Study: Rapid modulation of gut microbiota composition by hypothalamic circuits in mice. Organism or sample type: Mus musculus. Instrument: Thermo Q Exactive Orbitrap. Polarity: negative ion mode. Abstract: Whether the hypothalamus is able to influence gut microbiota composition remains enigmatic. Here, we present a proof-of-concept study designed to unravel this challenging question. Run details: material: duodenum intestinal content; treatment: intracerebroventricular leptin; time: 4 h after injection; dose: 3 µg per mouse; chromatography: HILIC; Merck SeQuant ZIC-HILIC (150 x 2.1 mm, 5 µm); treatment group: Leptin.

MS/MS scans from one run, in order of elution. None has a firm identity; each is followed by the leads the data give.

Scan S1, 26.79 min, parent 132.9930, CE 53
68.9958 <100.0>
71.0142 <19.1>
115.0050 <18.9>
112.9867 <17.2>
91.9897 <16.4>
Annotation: By mass alone: 71.0142 C3H3O2-. No confident formula. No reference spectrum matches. The spectrum may be mixed.

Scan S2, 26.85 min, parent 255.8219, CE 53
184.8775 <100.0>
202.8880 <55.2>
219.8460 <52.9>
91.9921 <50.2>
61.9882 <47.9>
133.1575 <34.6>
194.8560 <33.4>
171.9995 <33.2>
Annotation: Reads as inorganic or metal-containing ion.

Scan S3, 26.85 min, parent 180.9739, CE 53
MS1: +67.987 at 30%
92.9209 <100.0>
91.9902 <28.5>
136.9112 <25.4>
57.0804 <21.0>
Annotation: Reads as inorganic or metal-containing ion.

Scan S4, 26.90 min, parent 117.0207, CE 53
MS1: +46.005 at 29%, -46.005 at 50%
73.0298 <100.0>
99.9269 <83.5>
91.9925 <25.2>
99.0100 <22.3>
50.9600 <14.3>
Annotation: Neutral losses: H2O to 99.0100, CO2 to 73.0298. By mass alone: 73.0298 C3H5O2-. No confident formula. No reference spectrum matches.

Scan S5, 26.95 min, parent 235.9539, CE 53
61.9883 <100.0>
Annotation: Candidate ion formulas, none certain: C5H3ClN3O4S-, score 0.08. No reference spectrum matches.

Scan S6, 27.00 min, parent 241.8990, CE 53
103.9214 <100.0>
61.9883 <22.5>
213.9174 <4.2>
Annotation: Reads as inorganic or metal-containing ion.

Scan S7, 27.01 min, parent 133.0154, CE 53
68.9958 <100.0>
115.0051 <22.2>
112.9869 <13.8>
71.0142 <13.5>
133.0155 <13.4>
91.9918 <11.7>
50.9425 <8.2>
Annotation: By mass alone: 71.0142 C3H3O2-. No confident formula. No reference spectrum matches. The spectrum may be mixed.

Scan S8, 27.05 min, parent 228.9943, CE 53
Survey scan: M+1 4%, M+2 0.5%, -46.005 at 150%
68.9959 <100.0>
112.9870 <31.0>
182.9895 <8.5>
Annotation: Best ion formula, uncertain: C4H3F6O4-.
Peak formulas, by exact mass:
- m/z 182.9895 C3HF6O2- (CH2O2 lost)
- m/z 68.9959 CF3-

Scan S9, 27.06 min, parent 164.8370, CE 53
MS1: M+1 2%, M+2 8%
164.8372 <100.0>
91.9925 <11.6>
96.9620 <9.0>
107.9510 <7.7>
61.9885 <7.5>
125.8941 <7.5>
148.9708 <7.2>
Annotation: Reads as inorganic or metal-containing ion.

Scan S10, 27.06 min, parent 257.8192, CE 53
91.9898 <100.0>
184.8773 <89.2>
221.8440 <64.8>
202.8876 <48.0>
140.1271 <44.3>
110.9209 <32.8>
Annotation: Reads as inorganic or metal-containing ion.

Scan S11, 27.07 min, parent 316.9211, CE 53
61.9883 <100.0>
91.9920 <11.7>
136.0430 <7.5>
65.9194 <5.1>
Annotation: Best ion formula, uncertain: C7H8ClO6P2S-. This scan alone may not settle the call. Some main peaks are unassigned, so the spectrum may be mixed.

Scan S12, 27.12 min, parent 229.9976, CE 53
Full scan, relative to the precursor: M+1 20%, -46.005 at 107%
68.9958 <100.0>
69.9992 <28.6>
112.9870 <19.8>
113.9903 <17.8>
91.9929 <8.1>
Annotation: Ion formula C4H3F6O4-; adduct and structure open. The selected precursor is its M+1 isotope peak.

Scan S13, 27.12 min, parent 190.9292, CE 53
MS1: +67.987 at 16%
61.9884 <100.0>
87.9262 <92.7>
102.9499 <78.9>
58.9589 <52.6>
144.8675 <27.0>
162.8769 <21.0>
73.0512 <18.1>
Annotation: Reads as inorganic or metal-containing ion.

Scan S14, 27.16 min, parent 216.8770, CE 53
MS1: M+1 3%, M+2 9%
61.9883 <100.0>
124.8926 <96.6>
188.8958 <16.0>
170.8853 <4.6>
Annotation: Reads as inorganic or metal-containing ion.

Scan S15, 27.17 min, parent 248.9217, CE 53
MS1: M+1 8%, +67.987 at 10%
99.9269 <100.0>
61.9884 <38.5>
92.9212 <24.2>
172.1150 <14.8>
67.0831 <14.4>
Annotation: Reads as inorganic or metal-containing ion. This scan alone may not settle the call.
